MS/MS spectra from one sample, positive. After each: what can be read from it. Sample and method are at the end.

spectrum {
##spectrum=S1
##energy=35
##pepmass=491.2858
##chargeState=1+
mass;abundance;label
70.0658;0.77;C4H8N+
72.0814;0.07;C4H10N+
86.0970;0.05;C5H12N+
116.0710;0.05;C5H10NO2+
123.1170;0.04;C9H15+
136.0757;0.28;C8H10NO+
213.1233;0.16;C10H17N2O3+
229.1546;1.00;C11H21N2O3+
230.1583;0.06;
235.1439;0.13;C13H19N2O2+
}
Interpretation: C25H39N4O6+; most likely C25H38N4O6 as [M+H]+. No structure assigned. (p = 0.84). Eluted at 2.0 min.
Structure candidates for C25H38N4O6 [M+H]+, most likely first: 0.18 tyrosyl-l-valyl-l-prolyl-l-leucine, CC(C)CC(NC(=O)C1CCCN1C(=O)C(NC(=O)C(N)Cc1ccc(O)cc1)C(C)C)C(=O)O; 0.03 CCC(C)C(NC(=O)C1CCCN1C(=O)C(NC(=O)C(N)Cc1ccc(O)cc1)C(C)C)C(=O)O (in silico); 0.79 other

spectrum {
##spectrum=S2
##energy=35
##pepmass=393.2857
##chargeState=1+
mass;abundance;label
57.0707;0.03;
120.0576;0.06;
123.1169;0.04;
202.1077;0.04;
209.1285;0.04;
292.2020;0.04;
293.1858;0.05;C16H25N2O3+
302.1859;0.10;
376.2592;1.00;C21H34N3O3+ loss of NH3
377.2626;0.08;
}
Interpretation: Tentatively CC(C)(C)C(=O)Nc1cc(NC(=O)C(C)(C)C)cc(NC(=O)C(C)(C)C)c1 (C21H33N3O3, [M+NH4]+). Class: Benzene and substituted derivatives. (p = 0.64). Eluted at 2.0 min.
Structure candidates for C21H33N3O3 [M+NH4]+, most likely first: 0.64 CC(C)(C)C(=O)Nc1cc(NC(=O)C(C)(C)C)cc(NC(=O)C(C)(C)C)c1; 0.05 N-[3,5-bis(2-methylbutanoylamino)phenyl]-2-methylbutanamide, CCC(C)C(=O)Nc1cc(NC(=O)C(C)CC)cc(NC(=O)C(C)CC)c1; 0.31 other

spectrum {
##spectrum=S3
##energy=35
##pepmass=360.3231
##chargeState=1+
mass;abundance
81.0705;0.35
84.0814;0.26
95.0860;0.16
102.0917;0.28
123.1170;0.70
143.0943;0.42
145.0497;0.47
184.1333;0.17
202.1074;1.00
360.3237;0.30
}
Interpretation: The ion is C22H43NNaO+. Another ion of the same compound would help confirm this. Eluted at 1.7 min.

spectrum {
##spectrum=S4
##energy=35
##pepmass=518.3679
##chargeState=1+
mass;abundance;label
81.0704;0.10;C6H9+
84.0813;0.09;
102.0917;0.08;
123.1170;0.17;C9H15+
129.0547;0.09;C6H9O3+
159.0652;1.00;C7H11O4+
201.1122;0.10;C10H17O4+
202.1074;0.18;C9H16NO4+
304.8652;0.08;
381.2996;0.48;
}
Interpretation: [M+NH4]+ of C27H48O8; a weak lead is 2,3-diacetyloxypropyl 9-acetyloxyoctadecanoate, CCCCCCCCCC(CCCCCCCC(=O)OCC(COC(C)=O)OC(C)=O)OC(C)=O or something close to it. This scan alone may not settle the call. (p = 0.50). Eluted at 1.7 min.

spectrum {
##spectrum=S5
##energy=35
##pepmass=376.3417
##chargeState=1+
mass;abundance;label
57.0707;0.44;C4H9+
81.0705;0.56;C6H9+
84.0814;0.39;
102.0918;0.61;
123.1170;0.91;C9H15+
143.0942;0.45;
145.0495;0.41;
202.1074;1.00;
302.1848;0.43;
341.3049;0.48;C21H41O3+ loss of H2O + NH3
}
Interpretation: The ion is C21H46NO4+. (p = 0.99). Eluted at 1.8 min.

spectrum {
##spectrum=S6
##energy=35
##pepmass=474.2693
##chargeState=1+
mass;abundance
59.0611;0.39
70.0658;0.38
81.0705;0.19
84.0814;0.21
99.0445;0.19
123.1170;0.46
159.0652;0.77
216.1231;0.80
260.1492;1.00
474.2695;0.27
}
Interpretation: Ranked ion formulas (unconfirmed): C23H40NO9+ (81% of fragment height). Assuming C23H40NO9+: assigned ions: 260.1492 C12H22NO5+, 216.1231 C10H18NO4+, 159.0652 C7H11O4+, 123.1170 C9H15+, 99.0445 C5H7O2+, 81.0705 C6H9+. Eluted at 1.9 min.

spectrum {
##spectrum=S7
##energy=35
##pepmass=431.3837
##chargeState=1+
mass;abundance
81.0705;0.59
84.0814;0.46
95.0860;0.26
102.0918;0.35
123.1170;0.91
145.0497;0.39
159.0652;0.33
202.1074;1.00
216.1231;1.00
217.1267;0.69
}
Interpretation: Ranked ion formulas (unconfirmed): C24H51N2O4+ (76% of fragment height). Assuming C24H51N2O4+: peaks explained: 216.1231 C10H18NO4+, 202.1074 C9H16NO4+, 159.0652 C7H11O4+, 145.0497 C6H9O4+, 123.1170 C9H15+, 102.0918 C5H12NO+, 95.0860 C7H11+, 84.0814 C5H10N+, 81.0705 C6H9+. Eluted at 1.7 min.

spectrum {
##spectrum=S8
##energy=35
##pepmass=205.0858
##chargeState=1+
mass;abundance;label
57.0707;0.14;C4H9+
87.0446;0.07;C4H7O2+
149.0234;1.00;C8H5O3+ loss of C4H8
150.0269;0.06;
}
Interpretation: Tentatively Monobutyl phthalate, CCCCOC(=O)c1ccccc1C(=O)O (C12H14O4, [M+H-H2O]+). (p = 0.66). Eluted at 1.8 min.
Structure candidates for C12H14O4 [M+H-H2O]+, most likely first: 0.66 Monobutyl phthalate, CCCCOC(=O)c1ccccc1C(=O)O; 0.34 other

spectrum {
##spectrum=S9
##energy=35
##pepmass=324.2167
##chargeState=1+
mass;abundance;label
57.0706;0.15;C4H9+
81.0705;0.39;C6H9+
84.0813;0.23;C5H10N+
102.0918;0.35;C5H12NO+
120.0576;0.38;C8H8O+•
123.1170;0.83;C9H15+
143.0940;0.40;
145.0496;0.47;C6H9O4+
149.0234;0.59;C8H5O3+
202.1074;1.00;C9H16NO4+
}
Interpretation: Ion formula probably C18H30NO4+. (p = 0.82). Eluted at 1.8 min.

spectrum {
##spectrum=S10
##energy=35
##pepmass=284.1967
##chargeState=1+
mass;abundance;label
76.8719;0.24;
84.0814;0.37;C5H10N+
130.9695;0.28;
167.0490;0.27;
193.1339;0.41;C11H17N2O+ loss of C3H9NO2
202.1076;0.55;
202.8648;0.61;
221.1287;0.34;C12H17N2O2+ loss of C2H9NO
239.1392;1.00;C12H19N2O3+ loss of C2H7N
}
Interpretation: Ion formula probably C14H26N3O3+. (p = 0.52). Eluted at 1.6 min.

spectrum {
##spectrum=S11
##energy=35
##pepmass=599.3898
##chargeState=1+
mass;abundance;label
84.0814;0.39;C5H10N+
102.0918;0.67;C5H12NO+
123.1170;0.37;C9H15+
159.0652;0.22;C7H11O4+
184.1696;0.81;C11H22NO+
202.1074;0.24;C9H16NO4+
216.1230;1.00;C10H18NO4+
298.2012;0.41;C16H28NO4+
385.2695;0.17;C20H37N2O5+
599.3901;0.36;precursor
}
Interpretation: Ion formula probably C31H55N2O9+. (p = 0.67). Eluted at 1.9 min.

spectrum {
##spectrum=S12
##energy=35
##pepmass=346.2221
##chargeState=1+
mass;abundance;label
81.0706;0.15;C6H9+
102.0918;1.00;C5H12NO+
123.1171;0.41;C9H15+
145.0497;0.21;C6H9O4+
155.0704;0.33;C8H11O3+
173.0811;0.27;C8H13O4+
202.1076;0.18;C9H16NO4+
206.1026;0.16;C8H16NO5+
246.1338;0.63;C11H20NO5+
346.2225;0.79;precursor
}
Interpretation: C17H32NO6+; most likely C17H31NO6 as [M+H]+. No structure assigned. (p = 0.90). Eluted at 2.0 min.
Structure candidates for C17H31NO6 [M+H]+, most likely first: 0.13 CC1(C)CC(O)CC(C)(C)N1CCOC(=O)CCC(=O)OCCO (in silico); 0.87 other

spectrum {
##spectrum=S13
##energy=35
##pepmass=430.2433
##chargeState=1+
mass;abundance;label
81.0705;0.06;C6H9+
84.0813;0.06;C5H10N+ tetrahydropyridinium (piperidine type)
99.0445;0.06;C5H7O2+
102.0918;0.07;C5H12NO+
115.0393;0.11;C5H7O3+ (piece *C(=O)CCC(=O)OC)
123.1171;0.23;C9H15+
159.0652;0.29;C7H11O4+ (piece *CCOC(=O)CCC(=O)OC)
216.1231;1.00;C10H18NO4+
242.1386;0.04;C12H20NO4+
430.2435;0.15;precursor
}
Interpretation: Likely COC(=O)CCC(=O)OCCN1C(C)(C)CC(OC(=O)CCC(=O)OC)CC1(C)C (C21H35NO8, [M+H]+). Class: Carboxylic acids and derivatives. (p = 0.78). Eluted at 1.9 min.
Structure candidates for C21H35NO8 [M+H]+, most likely first: 0.78 COC(=O)CCC(=O)OCCN1C(C)(C)CC(OC(=O)CCC(=O)OC)CC1(C)C; 0.22 other

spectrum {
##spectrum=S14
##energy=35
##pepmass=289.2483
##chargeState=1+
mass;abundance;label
70.0658;0.11;C4H8N+
81.0704;0.11;C6H9+
86.0970;0.13;C5H12N+
110.0717;0.18;
114.0916;0.24;C6H12NO+
123.1170;0.21;C9H15+
145.0494;0.20;
180.1749;0.15;C12H22N+
202.1071;0.19;
226.1803;1.00;C13H24NO2+ loss of C2H9NO
}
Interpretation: Ion formula probably C15H33N2O3+. Another ion of the same compound would help confirm this. (p = 0.88). Eluted at 2.0 min.

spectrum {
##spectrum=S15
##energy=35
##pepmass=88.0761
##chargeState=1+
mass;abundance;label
53.0297;0.01;
70.0657;0.08;C4H8N+ loss of H2O
72.0450;0.02;C3H6NO+ loss of CH4
72.0813;0.01;
88.0762;1.00;precursor
}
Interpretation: C4H10NO+; most likely C4H9NO as [M+H]+. No structure assigned. (p = 0.83). Eluted at 1.6 min.

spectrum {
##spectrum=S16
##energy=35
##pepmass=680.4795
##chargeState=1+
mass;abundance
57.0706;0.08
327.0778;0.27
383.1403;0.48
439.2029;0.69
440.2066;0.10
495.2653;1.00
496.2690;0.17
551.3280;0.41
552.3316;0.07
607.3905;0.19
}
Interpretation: The ion is C42H67NO4P+. Eluted at 1.8 min.

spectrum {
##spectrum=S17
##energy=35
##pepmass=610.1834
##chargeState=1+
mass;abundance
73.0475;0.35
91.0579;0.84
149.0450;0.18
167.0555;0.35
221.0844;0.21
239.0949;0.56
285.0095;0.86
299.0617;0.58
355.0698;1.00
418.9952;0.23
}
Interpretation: Likely siloxane background ion. (p = 0.95). Eluted at 1.8 min.

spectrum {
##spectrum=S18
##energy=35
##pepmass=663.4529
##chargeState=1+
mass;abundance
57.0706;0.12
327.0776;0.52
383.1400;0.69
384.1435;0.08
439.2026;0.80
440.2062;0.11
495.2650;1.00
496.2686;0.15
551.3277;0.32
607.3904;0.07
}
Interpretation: The ion is C42H64O4P+. Eluted at 1.8 min.

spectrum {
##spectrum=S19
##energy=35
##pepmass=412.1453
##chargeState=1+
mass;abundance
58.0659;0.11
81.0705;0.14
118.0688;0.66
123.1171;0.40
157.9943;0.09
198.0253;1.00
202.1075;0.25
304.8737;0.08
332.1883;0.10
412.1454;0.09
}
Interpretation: Small ions: 123.1171 C9H15+, 81.0705 C6H9+. Eluted at 1.9 min.

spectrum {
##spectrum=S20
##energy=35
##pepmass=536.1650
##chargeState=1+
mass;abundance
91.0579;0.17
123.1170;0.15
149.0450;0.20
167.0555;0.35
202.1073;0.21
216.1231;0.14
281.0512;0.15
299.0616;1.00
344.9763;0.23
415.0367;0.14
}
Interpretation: Small ions: 149.0450 C5H9O5+, 123.1170 C9H15+. Eluted at 1.7 min.

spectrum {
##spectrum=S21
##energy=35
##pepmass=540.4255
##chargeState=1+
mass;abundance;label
81.0704;0.13;C6H9+
84.0814;0.07;C5H10N+
102.0917;0.26;C5H12NO+
123.1170;0.34;C9H15+
202.1069;0.06;C9H16NO4+
283.2630;0.64;C18H35O2+
284.2670;0.05;
340.3207;1.00;
341.3240;0.10;
540.4255;0.18;precursor
}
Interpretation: C31H58NO6+; most likely C31H57NO6 as [M+H]+. No structure assigned. Class: Fatty Acyls. (p = 0.94). Eluted at 1.6 min.
Structure candidates for C31H57NO6 [M+H]+, most likely first: 0.23 CCCCCCCCCCCCCCCC(=O)OCCN1C(C)(C)CC(OC(=O)CCC(=O)O)CC1(C)C (in silico); 0.77 other

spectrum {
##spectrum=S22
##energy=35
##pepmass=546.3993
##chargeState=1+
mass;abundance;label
81.0705;0.33;C6H9+
84.0814;0.70;
89.0603;0.41;
102.0918;0.32;
119.0856;0.40;C9H11+
123.1171;0.68;C9H15+
145.0496;0.43;C6H9O4+
159.0652;0.23;C7H11O4+
202.1074;1.00;C9H16NO4+
304.8648;0.26;
}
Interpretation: Ion formula probably C29H56NO8+. The call may need more than this one scan. (p = 0.69). Eluted at 1.7 min.

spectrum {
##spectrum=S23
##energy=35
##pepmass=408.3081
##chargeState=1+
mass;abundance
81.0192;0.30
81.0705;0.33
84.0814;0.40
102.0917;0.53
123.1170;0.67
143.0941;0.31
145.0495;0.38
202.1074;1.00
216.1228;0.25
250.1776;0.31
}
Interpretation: Small ions: 123.1170 C9H15+, 102.0917 C5H12NO+, 84.0814 C5H10N+, 81.0705 C6H9+. Eluted at 1.8 min.

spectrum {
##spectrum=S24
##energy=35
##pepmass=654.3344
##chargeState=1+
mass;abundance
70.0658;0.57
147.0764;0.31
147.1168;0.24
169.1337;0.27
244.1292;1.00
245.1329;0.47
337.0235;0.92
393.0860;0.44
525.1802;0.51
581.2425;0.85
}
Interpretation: Small ions: 169.1337 C9H17N2O+, 147.1168 C11H15+, 147.0764 C5H11N2O3+, 70.0658 C4H8N+. Eluted at 2.0 min.

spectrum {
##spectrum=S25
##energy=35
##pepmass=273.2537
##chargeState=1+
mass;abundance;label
86.0969;0.31;C5H12N+
95.0860;0.39;C7H11+
109.1016;0.27;C8H13+
114.0916;0.40;C6H12NO+
128.1072;0.68;C7H14NO+
175.1483;0.30;
195.1381;0.31;
208.2062;0.27;C14H26N+ loss of CH7NO2
254.2115;1.00;
255.2153;0.29;
}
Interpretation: Ion formula probably C15H33N2O2+. This scan alone may not settle the call. (p = 0.71). Eluted at 2.0 min.

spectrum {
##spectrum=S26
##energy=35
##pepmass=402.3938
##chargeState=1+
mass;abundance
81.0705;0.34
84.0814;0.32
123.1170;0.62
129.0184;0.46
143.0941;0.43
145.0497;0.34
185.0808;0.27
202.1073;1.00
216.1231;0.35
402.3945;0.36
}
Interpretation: Small ions: 145.0497 C6H9O4+, 129.0184 C5H5O4+, 123.1170 C9H15+, 84.0814 C5H10N+, 81.0705 C6H9+. Eluted at 1.8 min.

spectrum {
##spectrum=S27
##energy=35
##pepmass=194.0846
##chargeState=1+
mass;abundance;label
72.0815;0.50;C4H10N+
81.0705;0.14;C6H9+
84.0814;0.15;C5H10N+
102.0918;0.36;C5H12NO+ loss of C2H4O2S
123.0113;0.22;C3H7O3S+ loss of C4H9N
123.1170;0.16;
135.0438;0.11;
143.0944;0.26;
145.0496;0.22;
194.0846;1.00;precursor
}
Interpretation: C7H16NO3S+; most likely C7H17NO4S as [M+H-H2O]+. No structure assigned. This scan alone may not settle the call. (p = 0.71). Eluted at 1.9 min.
Structure candidates for C7H17NO4S [M+H-H2O]+, most likely first: 0.32 3-[2-hydroxypropyl(methyl)amino]propane-1-sulfonic acid, CC(O)CN(C)CCCS(=O)(=O)O; 0.68 other

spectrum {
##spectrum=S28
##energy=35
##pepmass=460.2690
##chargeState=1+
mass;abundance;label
102.0918;0.11;C5H12NO+
107.0860;0.06;C8H11+
119.0858;1.00;C9H11+
120.0891;0.04;
123.1170;0.08;C9H15+
135.0805;0.30;C9H11O+
159.0652;0.12;C7H11O4+
216.1230;0.15;C10H18NO4+
246.1335;0.13;C11H20NO5+
360.1651;0.06;
}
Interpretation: Ion formula probably C26H38NO6+. This scan alone may not settle the call. (p = 0.73). Eluted at 1.9 min.

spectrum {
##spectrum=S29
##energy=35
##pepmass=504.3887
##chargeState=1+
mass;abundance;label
81.0705;0.39;C6H9+
84.0813;0.66;C5H10N+
89.0602;0.36;
102.0917;0.77;C5H12NO+
123.1171;0.91;C9H15+
145.0495;0.27;C6H9O4+
159.0653;0.31;C7H11O4+
202.1074;1.00;C9H16NO4+
216.1232;0.48;C10H18NO4+
290.1600;0.31;C13H24NO6+
}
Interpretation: Ion formula probably C27H54NO7+. (p = 0.56). Eluted at 1.8 min.

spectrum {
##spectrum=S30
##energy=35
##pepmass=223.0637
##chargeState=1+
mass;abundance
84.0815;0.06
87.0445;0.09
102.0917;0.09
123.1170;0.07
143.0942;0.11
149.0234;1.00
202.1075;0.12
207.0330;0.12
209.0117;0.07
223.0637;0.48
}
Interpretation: Small ions: 87.0445 C4H7O2+, 84.0815 C5H10N+. Eluted at 1.9 min.

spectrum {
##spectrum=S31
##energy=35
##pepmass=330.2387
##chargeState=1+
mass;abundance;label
72.0815;0.97;C4H10N+
81.0705;0.20;C6H9+
86.0970;1.00;C5H12N+
88.0763;0.24;C4H10NO+
116.1073;0.52;C6H14NO+
123.1171;0.39;C9H15+
171.1492;0.27;C9H19N2O+
185.1649;0.99;C10H21N2O+
213.1598;0.28;C11H21N2O2+
312.3260;0.31;
}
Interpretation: C16H32N3O4+; most likely C16H31N3O4 as [M+H]+. No structure assigned. (p = 0.85) The spectrum may be mixed. Eluted at 2.0 min.

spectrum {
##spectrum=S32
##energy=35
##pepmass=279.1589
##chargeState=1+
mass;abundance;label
57.0707;0.13;C4H9+
149.0234;1.00;C8H5O3+
150.0269;0.03;
171.1253;0.03;
}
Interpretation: C16H23O4+; most likely C16H22O4 as [M+H]+. No structure assigned. Class: Benzene and substituted derivatives. (p = 0.99). Eluted at 1.9 min.
Structure candidates for C16H22O4 [M+H]+, most likely first: 0.30 Dibutyl phthalate, CCCCOC(=O)c1ccccc1C(=O)OCCCC; 0.11 Diisobutyl phthalate, CC(C)COC(=O)c1ccccc1C(=O)OCC(C)C; 0.59 other

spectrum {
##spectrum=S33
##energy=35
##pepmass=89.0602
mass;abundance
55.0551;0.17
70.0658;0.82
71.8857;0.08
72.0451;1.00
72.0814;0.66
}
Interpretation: No confident match or formula. The spectrum may be mixed. Eluted at 1.5 min.

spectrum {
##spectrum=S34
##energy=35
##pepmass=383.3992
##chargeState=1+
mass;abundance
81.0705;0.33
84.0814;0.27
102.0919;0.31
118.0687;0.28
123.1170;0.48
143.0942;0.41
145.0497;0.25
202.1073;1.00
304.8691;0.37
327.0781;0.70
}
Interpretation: Ion formula probably C24H51N2O+. This scan alone may not settle the call. Some main peaks are unassigned, so the spectrum may be mixed. Eluted at 1.7 min.

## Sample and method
Species: Bacteroides thetaiotaomicron
Acquired on: Thermo Q-Exactive HF
Preparation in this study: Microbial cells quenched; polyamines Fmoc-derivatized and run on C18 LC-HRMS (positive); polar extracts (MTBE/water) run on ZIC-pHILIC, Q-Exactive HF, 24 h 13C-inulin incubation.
This injection: method: HILIC-HRMS; treatment: 13C-labelled inulin tracer; strain: ATCC 29148; material: microbial cells; time: 24 h
Dataset: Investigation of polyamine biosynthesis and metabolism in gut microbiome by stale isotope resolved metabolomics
